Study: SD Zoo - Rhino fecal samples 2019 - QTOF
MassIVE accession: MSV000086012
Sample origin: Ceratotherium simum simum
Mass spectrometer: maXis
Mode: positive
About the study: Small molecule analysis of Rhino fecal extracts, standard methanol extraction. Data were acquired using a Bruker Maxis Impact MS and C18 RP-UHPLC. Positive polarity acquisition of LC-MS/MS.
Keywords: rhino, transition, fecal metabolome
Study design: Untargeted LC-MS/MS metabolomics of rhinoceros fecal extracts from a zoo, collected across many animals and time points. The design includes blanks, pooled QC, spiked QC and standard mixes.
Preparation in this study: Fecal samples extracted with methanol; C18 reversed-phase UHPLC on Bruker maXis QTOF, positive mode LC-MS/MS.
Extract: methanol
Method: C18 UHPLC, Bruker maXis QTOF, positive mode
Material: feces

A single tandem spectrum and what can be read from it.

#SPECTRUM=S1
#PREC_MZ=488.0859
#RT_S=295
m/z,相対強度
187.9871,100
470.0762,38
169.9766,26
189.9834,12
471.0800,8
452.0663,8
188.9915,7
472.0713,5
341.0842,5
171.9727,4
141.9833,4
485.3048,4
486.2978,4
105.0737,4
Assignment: Precursor loses H2O to 470.0762. Tentative formulas, best first: C19H22NO12S+ (score 0.30, explains 83%).
